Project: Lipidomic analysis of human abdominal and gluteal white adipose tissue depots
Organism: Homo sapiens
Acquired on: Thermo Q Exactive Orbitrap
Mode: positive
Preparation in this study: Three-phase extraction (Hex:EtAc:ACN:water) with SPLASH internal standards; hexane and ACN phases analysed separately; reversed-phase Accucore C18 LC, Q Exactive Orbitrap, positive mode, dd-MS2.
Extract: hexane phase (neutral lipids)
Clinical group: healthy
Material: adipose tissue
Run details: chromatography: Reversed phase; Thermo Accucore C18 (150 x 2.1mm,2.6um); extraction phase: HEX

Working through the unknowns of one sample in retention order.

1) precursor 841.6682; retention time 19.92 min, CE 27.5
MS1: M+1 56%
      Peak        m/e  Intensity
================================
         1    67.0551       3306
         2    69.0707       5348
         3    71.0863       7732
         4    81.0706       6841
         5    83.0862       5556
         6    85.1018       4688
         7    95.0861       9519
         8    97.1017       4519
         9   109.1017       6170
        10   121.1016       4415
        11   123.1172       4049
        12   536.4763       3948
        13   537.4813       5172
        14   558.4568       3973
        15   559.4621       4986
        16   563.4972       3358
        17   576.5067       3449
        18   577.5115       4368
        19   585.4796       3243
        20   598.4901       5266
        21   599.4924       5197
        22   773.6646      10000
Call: The ion is C51H94KO6+. Class: Glycerolipids. This ion alone may not settle the call.
Annotated peaks: 67.0551 C5H7+; 69.0707 C5H9+; 71.0863 C5H11+; 81.0706 C6H9+; 83.0862 C6H11+; 85.1018 C6H13+; 95.0861 C7H11+; 97.1017 C7H13+; 109.1017 C8H13+; 536.4763 C36H65K+•; 537.4813 C36H66K+; 563.4972 C38H68K+; 576.5067 C39H69K+•

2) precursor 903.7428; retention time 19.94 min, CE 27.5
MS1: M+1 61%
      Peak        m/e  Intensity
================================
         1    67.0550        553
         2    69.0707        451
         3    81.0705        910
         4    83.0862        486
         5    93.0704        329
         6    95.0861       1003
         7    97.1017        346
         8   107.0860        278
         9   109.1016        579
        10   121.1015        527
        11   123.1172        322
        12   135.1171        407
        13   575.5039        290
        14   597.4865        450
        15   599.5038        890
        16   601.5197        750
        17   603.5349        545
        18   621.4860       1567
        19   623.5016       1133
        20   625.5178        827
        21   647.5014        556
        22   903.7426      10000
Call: The ion is C57H100NaO6+. Class: Glycerolipids.
Annotated peaks: 67.0550 C5H7+; 69.0707 C5H9+; 81.0705 C6H9+; 83.0862 C6H11+; 93.0704 C7H9+; 95.0861 C7H11+; 97.1017 C7H13+; 107.0860 C8H11+; 109.1016 C8H13+; 575.5039 C35H68NaO4+; 597.4865 C37H66NaO4+; 599.5038 C37H68NaO4+; 601.5197 C37H70NaO4+; 603.5349 C37H72NaO4+; 625.5178 C39H70NaO4+; 903.7426 C57H100NaO6+ (precursor)

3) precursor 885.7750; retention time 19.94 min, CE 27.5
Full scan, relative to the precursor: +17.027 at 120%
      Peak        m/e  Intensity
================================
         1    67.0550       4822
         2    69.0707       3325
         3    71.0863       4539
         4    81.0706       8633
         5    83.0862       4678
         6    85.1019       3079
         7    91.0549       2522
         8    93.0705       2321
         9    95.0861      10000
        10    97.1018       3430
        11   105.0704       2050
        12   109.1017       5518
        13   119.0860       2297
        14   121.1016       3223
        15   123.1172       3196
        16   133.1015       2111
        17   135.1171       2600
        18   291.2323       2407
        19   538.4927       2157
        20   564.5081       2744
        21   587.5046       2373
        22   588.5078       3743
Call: Ion formula probably C56H102NO6+.

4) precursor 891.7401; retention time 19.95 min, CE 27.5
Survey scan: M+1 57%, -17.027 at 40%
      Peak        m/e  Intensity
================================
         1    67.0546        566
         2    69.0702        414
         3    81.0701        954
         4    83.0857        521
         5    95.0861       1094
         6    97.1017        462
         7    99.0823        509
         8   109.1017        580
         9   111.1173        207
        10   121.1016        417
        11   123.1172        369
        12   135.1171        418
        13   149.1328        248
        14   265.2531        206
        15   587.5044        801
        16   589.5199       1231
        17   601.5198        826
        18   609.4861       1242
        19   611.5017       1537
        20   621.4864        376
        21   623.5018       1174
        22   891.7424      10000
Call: Ion C56H100NaO6+, likely [M+Na]+ of C56H100O6; structure open. Class: Glycerolipids.
Annotated peaks: 67.0546 C5H7+; 69.0702 C5H9+; 81.0701 C6H9+; 83.0857 C6H11+; 95.0861 C7H11+; 97.1017 C7H13+; 109.1017 C8H13+; 111.1173 C8H15+; 265.2531 C18H33O+; 609.4861 C38H66NaO4+; 611.5017 C38H68NaO4+; 621.4864 C39H66NaO4+; 623.5018 C39H68NaO4+; 891.7424 C56H100NaO6+ (precursor)

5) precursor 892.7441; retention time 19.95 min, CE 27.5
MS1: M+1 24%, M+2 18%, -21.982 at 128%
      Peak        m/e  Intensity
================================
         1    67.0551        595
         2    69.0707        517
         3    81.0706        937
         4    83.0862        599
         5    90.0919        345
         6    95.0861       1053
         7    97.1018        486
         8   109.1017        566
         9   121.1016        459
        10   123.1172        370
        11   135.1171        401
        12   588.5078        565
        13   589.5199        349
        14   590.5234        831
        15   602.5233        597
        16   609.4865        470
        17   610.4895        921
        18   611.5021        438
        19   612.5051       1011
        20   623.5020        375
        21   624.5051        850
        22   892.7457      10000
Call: Ion formula probably C56H100NaO6+.

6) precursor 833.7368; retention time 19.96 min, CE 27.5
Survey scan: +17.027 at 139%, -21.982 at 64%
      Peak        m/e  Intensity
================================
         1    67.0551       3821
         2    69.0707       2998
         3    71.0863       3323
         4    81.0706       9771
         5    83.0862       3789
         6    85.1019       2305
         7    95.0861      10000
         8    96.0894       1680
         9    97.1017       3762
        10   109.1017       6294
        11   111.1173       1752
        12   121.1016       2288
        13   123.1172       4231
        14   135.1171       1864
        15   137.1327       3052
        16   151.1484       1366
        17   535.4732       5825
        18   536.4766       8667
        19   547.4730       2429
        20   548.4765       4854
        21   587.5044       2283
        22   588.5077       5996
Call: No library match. Formula: undetermined. By mass alone: 151.1484 C11H19+, 111.1173 C8H15+, 109.1017 C8H13+, 97.1017 C7H13+, 95.0861 C7H11+, 85.1019 C6H13+, 83.0862 C6H11+, 81.0706 C6H9+, 71.0863 C5H11+, 69.0707 C5H9+, 67.0551 C5H7+.

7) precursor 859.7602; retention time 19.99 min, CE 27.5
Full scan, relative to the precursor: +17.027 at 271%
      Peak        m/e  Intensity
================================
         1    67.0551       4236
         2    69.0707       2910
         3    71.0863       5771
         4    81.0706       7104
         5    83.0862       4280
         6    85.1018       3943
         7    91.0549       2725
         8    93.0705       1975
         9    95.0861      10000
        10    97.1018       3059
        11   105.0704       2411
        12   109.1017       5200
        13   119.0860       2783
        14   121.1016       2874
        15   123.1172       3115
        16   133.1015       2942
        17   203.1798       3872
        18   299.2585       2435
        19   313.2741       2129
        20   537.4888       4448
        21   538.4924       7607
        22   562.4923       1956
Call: Ion formula probably C54H100NO6+.

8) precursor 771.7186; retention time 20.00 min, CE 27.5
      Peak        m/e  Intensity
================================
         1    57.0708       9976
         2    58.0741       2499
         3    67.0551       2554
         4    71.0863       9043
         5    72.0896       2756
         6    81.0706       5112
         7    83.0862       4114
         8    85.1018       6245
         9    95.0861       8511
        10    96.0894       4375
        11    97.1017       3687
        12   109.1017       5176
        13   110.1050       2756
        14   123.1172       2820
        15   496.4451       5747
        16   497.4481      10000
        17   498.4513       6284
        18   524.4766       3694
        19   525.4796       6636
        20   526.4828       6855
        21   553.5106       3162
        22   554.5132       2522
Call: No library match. Formula: undetermined. By mass alone: 109.1017 C8H13+, 97.1017 C7H13+, 95.0861 C7H11+, 85.1018 C6H13+, 83.0862 C6H11+, 81.0706 C6H9+, 71.0863 C5H11+, 67.0551 C5H7+.

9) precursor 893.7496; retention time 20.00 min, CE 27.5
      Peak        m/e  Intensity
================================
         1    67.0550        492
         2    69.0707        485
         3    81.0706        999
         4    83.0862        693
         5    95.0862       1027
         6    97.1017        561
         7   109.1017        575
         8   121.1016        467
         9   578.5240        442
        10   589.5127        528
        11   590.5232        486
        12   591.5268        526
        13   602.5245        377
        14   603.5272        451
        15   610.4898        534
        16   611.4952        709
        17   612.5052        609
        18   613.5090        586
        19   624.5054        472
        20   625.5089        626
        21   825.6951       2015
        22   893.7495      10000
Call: Ion formula probably C56H100NaO6+. What was isolated is the M+2 isotope of that ion. The spectrum may be mixed.

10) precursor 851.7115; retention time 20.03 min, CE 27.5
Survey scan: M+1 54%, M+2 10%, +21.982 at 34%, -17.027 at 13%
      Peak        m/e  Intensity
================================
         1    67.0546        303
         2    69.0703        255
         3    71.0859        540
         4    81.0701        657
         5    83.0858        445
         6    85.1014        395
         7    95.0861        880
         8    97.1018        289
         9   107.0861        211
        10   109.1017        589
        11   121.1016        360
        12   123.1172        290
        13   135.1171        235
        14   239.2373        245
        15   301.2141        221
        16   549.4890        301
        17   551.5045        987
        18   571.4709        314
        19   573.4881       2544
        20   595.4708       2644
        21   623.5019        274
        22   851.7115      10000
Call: Ion C53H96NaO6+, likely [M+Na]+ of C53H96O6; structure open. Class: Glycerolipids.
Annotated peaks: 67.0546 C5H7+; 69.0703 C5H9+; 71.0859 C5H11+; 81.0701 C6H9+; 83.0858 C6H11+; 85.1014 C6H13+; 95.0861 C7H11+; 97.1018 C7H13+; 107.0861 C8H11+; 109.1017 C8H13+; 239.2373 C16H31O+; 571.4709 C35H64NaO4+; 573.4881 C35H66NaO4+; 595.4708 C37H64NaO4+; 623.5019 C39H68NaO4+; 851.7115 C53H96NaO6+ (precursor)

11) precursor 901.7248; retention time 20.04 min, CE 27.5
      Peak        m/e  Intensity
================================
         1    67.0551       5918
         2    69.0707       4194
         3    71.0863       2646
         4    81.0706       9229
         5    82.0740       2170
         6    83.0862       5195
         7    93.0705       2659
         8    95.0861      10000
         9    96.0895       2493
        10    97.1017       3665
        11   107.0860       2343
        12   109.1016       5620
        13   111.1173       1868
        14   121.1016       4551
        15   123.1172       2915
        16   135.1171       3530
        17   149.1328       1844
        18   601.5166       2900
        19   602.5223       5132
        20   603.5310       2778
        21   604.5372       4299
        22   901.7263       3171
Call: Ion formula probably C57H98NaO6+. The spectrum may be mixed.
Annotated peaks: 67.0551 C5H7+; 69.0707 C5H9+; 71.0863 C5H11+; 81.0706 C6H9+; 83.0862 C6H11+; 93.0705 C7H9+; 95.0861 C7H11+; 97.1017 C7H13+; 107.0860 C8H11+; 109.1016 C8H13+; 111.1173 C8H15+; 901.7263 C57H98NaO6+ (precursor)

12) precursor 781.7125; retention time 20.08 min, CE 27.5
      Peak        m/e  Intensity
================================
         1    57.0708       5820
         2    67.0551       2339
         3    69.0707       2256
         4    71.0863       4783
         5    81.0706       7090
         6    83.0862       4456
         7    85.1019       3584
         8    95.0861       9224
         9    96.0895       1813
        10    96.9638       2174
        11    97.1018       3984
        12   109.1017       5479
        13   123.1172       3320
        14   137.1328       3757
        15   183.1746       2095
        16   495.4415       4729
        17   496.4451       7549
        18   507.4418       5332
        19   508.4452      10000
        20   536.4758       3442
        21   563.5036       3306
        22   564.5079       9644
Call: Ion formula probably C48H94NO6+. Class: Glycerolipids. What was isolated is the M+1 isotope of that ion.

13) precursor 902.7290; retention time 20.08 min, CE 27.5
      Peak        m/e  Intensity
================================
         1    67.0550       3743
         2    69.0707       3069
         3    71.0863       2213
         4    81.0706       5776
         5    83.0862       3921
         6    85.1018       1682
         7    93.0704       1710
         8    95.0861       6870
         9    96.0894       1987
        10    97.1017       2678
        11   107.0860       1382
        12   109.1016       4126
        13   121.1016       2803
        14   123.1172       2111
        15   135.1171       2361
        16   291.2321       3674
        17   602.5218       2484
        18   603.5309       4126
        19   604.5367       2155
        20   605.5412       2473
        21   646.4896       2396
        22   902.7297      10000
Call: Ion formula probably C57H98NaO6+. The spectrum may be mixed.

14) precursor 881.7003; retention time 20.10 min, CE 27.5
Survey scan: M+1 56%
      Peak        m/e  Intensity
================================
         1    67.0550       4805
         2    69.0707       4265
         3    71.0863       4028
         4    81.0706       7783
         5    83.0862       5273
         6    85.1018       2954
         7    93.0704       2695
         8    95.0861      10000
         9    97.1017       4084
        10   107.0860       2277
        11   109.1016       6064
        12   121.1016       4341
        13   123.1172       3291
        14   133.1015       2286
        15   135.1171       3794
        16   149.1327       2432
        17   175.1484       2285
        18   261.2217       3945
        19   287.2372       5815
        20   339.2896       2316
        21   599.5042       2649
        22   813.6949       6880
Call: Ion formula probably C54H98KO6+.
Annotated peaks: 67.0550 C5H7+; 69.0707 C5H9+; 71.0863 C5H11+; 81.0706 C6H9+; 83.0862 C6H11+; 85.1018 C6H13+; 93.0704 C7H9+; 95.0861 C7H11+; 97.1017 C7H13+; 107.0860 C8H11+; 109.1016 C8H13+; 133.1015 C10H13+; 175.1484 C13H19+; 261.2217 C18H29O+; 599.5042 C39H67O4+

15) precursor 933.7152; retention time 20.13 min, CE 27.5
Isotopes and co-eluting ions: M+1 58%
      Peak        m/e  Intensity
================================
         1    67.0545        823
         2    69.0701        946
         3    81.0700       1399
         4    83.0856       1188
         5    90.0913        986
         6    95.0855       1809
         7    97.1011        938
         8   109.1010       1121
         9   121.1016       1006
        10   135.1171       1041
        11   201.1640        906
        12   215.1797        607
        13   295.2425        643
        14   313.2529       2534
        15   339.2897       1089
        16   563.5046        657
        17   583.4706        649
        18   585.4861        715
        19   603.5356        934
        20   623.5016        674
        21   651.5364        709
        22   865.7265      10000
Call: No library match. Formula: undetermined. By mass alone: 97.1011 C7H13+, 95.0855 C7H11+, 90.0913 C4H12NO+, 83.0856 C6H11+, 81.0700 C6H9+, 69.0701 C5H9+, 67.0545 C5H7+.
